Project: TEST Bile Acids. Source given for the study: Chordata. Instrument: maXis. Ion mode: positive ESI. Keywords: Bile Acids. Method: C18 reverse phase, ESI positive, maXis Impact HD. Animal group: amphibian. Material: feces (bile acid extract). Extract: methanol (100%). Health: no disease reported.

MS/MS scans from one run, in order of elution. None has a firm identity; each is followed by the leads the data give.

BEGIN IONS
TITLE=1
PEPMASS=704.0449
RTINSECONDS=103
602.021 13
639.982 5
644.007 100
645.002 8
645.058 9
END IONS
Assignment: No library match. Formula: undetermined.

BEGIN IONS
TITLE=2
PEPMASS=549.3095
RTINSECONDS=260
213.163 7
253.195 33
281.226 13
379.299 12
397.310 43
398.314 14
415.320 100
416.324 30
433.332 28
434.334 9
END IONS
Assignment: Composition C27H49O9S+; not identified further. A better scan would help confirm this. Much of the strong signal is not assigned to this ion.

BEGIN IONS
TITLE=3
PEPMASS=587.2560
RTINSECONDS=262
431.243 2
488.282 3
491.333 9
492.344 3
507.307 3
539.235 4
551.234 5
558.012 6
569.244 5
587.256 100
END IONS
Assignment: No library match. Formula: undetermined. Neutral losses: H2O to 569.244, 2 H2O to 551.234.

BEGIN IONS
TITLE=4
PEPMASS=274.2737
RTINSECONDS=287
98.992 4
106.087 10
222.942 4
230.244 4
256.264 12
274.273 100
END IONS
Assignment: Ion C16H36NO2+, likely [M+H]+ of C16H35NO2; structure open.
Peak assignments: m/z 274.273 C16H36NO2+ precursor; m/z 256.264 C16H34NO+ (loss of H2O); m/z 106.087 C4H12NO2+
Chance of each structure: 0.32 Lauryldiethanolamine, CCCCCCCCCCCCN(CCO)CCO as [M+H]+; 0.13 Palmitic acid, CCCCCCCCCCCCCCCC(=O)O as [M+NH4]+; 0.55 other

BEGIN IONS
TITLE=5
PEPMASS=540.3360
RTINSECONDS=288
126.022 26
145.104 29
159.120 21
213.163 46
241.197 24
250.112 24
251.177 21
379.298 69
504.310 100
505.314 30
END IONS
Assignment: Composition C29H50NO6S+; not identified further. Another ion of the same compound would help confirm this.

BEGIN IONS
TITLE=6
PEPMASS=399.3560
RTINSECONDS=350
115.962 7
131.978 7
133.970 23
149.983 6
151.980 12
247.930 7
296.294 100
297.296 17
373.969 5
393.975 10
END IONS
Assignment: [M+H]+ of C23H46N2O3; probably pendecamaine, CCCCCCCCCCCCCCCC(=O)NCCC[N+](C)(C)CC(=O)[O-] or a near isomer. A better scan would help confirm this.
Peak assignments: m/z 296.294 C19H38NO+
Chance of each structure for C23H46N2O3 [M+H]+: 0.71 pendecamaine, CCCCCCCCCCCCCCCC(=O)NCCC[N+](C)(C)CC(=O)[O-]; 0.29 other

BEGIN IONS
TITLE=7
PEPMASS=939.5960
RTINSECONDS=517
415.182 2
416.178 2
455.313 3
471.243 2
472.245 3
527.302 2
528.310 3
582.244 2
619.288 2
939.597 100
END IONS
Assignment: [M+Na]+ of C56H84O10; best candidate, uncertain: CC(C)(C)c1cc(CCC(=O)OCC(CO)(COC(=O)CCc2cc(C(C)(C)C)c(O)c(C(C)(C)C)c2)COC(=O)CCc2cc(C(C)(C)C)c(O)c(C(C)(C)C)c2)cc(C(C)(C)C)c1O. Another ion of the same compound would help confirm this.
Peak assignments: m/z 939.597 C56H84NaO10+ precursor; m/z 528.310 C31H44O7+•; m/z 527.302 C31H43O7+; m/z 472.245 C27H36O7+•; m/z 455.313 C27H44NaO4+; m/z 416.178 C30H24O2+•

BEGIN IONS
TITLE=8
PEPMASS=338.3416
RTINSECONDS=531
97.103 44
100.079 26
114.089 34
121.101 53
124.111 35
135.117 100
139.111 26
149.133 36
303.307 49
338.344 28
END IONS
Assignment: A weak lead: FA 22:1 amide, C22H43NO, [M+H]+.
